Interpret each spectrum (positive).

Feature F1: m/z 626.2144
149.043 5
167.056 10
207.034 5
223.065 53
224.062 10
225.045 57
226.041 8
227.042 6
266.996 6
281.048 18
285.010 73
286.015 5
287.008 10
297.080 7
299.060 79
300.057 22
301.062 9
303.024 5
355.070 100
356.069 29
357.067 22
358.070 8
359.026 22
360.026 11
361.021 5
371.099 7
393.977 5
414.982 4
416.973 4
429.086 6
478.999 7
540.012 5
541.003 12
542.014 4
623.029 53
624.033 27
No confident formula. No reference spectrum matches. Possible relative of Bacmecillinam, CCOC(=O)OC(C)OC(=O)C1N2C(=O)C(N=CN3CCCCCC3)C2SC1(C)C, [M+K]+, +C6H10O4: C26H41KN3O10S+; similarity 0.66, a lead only. Retention 9.9 min.

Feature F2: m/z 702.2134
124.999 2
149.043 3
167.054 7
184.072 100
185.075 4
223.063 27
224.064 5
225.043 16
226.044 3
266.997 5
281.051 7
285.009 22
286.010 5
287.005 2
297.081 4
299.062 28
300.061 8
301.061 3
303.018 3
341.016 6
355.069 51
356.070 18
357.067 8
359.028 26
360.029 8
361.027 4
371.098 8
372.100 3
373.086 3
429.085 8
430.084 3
Likely siloxane background ion. Confidence 0.95. Retention 9.3 min.

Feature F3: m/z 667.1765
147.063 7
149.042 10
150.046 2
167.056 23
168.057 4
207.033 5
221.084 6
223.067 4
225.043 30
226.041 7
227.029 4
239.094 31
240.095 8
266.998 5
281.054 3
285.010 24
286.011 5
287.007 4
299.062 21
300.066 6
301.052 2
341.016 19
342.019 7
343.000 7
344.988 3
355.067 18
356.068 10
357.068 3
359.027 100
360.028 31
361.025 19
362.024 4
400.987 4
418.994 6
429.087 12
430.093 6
Likely siloxane background ion. Confidence 0.95. Retention 9.3 min.

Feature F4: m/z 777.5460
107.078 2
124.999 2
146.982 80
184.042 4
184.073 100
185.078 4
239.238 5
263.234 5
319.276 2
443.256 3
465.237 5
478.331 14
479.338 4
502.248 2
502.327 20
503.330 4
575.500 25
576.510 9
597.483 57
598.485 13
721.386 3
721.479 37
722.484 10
Losses from the precursor: C4H8 to 721.479, C6H12O6 to 597.483. No confident formula. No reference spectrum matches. Retention 7.4 min.

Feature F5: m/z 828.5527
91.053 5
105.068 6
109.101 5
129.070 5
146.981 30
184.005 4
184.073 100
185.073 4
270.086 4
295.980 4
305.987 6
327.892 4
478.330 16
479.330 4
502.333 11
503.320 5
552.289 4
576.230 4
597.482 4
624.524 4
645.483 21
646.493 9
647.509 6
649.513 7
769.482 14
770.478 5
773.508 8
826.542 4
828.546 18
C48H79NO8P+; most likely C48H80NO9P as [M+H-H2O]+. No structure assigned. Confidence 0.75. Retention 7.2 min.
Annotated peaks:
- 91.053 = C7H7+
- 105.068 = C8H9+
- 109.101 = C8H13+
- 129.070 = C10H9+
- 270.086 = C12H17NO4P+
- 769.482 = C45H70O8P+
- 770.478 = C44H69NO8P+
- 773.508 = C45H74O8P+

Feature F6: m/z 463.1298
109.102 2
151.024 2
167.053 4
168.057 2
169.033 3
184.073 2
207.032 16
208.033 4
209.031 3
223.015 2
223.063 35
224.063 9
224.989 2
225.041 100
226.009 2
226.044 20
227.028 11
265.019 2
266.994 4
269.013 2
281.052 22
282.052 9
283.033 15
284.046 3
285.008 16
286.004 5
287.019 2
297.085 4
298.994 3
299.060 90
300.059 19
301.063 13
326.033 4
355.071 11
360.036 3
No confident formula. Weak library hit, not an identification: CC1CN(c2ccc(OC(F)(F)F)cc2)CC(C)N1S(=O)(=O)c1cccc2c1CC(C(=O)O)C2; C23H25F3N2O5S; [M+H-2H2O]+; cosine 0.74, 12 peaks. Retention 7.6 min.

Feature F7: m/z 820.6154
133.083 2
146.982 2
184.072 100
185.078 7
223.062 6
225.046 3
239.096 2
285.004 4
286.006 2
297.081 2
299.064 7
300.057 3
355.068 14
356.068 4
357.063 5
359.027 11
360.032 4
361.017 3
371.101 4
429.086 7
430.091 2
Best ion formula, uncertain: C48H87NO7P+. A better scan would help confirm this. Confidence 0.72. Retention 9.6 min.
Annotated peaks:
- 299.064 = C13H16O6P+

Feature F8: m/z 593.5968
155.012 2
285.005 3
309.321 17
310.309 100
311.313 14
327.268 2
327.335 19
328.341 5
Tentatively CCCCCCCCCCCCCCCCCC(=O)NCCNC(=O)CCCCCCCCCCCCCCCCC or a related isomer (C38H76N2O2, [M+H]+). Class: Fatty Acyls. Confidence 0.52. Retention 9.1 min.
Structure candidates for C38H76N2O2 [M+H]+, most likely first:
- CCCCCCCCCCCCCCCCCC(=O)NCCNC(=O)CCCCCCCCCCCCCCCCC: 0.44
- something else: 0.56
Annotated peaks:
- 310.309 = C20H40NO+
- 327.335 = C20H43N2O+

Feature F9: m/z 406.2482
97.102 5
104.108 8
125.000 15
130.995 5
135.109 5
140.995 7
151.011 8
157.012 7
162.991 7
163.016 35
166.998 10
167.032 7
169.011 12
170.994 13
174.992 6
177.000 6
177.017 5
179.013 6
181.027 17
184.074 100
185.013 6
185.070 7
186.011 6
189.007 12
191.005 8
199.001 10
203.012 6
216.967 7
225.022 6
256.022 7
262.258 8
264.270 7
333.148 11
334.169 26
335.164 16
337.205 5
Fragments with one fitting formula: 104.108 C5H14NO+, 97.102 C7H13+. No confident formula. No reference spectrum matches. Retention 7.2 min.

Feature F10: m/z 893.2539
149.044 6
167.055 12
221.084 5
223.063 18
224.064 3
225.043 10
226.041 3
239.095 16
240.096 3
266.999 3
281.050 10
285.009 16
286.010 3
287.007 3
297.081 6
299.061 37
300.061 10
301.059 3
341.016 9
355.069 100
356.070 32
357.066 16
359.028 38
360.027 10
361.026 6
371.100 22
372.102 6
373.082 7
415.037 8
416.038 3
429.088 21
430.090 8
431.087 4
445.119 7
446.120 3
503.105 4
Likely siloxane background ion. Confidence 0.95. Retention 10.0 min.

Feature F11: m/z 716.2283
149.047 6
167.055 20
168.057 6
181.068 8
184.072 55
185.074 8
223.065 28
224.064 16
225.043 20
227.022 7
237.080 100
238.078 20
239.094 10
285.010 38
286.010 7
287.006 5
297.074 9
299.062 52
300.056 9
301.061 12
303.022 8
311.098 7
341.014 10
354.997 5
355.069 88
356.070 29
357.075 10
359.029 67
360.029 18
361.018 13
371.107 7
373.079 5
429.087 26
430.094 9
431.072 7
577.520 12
Likely siloxane background ion. A better scan would help confirm this. Confidence 0.93. Retention 9.9 min.

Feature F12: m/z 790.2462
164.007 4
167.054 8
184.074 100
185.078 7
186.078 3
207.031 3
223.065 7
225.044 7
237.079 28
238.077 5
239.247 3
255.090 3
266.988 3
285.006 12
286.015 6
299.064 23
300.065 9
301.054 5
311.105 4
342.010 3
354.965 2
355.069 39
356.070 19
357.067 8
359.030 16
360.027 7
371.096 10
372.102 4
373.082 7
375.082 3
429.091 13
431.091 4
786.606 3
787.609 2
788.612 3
Likely siloxane background ion. Confidence 0.95. Retention 10.3 min.

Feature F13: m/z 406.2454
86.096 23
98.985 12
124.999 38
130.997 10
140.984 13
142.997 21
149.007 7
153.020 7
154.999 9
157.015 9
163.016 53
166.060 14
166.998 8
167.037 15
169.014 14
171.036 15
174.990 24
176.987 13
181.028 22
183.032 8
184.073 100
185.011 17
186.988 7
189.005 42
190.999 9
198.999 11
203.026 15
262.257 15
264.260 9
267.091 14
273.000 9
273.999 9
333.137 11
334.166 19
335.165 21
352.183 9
Fragments with one fitting formula: 142.997 C5H3O5+, 86.096 C5H12N+. No confident formula. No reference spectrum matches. Retention 7.7 min.

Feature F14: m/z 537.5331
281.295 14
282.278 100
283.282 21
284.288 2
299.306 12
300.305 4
Tentatively N-[2-(hexadecanoylamino)ethyl]hexadecanamide, CCCCCCCCCCCCCCCC(=O)NCCNC(=O)CCCCCCCCCCCCCCC or a related isomer (C34H68N2O2, [M+H]+). Class: Fatty Acyls. Confidence 0.68. Retention 9.9 min.
Structure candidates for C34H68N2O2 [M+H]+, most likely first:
- N-[2-(hexadecanoylamino)ethyl]hexadecanamide, CCCCCCCCCCCCCCCC(=O)NCCNC(=O)CCCCCCCCCCCCCCC: 0.68
- something else: 0.32
Annotated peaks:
- 281.295 = C18H37N2+
- 282.278 = C18H36NO+
- 299.306 = C18H39N2O+

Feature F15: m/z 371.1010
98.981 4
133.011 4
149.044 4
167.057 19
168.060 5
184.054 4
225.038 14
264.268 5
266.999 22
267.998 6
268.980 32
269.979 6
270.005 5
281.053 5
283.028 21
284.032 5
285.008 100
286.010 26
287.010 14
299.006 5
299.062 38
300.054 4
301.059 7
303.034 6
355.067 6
Likely siloxane background ion. Confidence 0.95. Retention 8.2 min.

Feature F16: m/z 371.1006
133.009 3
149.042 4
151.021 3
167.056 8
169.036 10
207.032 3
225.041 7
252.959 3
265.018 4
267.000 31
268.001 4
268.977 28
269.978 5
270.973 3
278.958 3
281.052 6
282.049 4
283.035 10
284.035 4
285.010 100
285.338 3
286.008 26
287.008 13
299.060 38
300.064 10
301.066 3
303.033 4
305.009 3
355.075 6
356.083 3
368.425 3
Likely siloxane background ion. Confidence 0.95. Retention 9.9 min.

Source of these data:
Instrument: maXis
Run type: blank
Study: S aureus infection biomarkers
MassIVE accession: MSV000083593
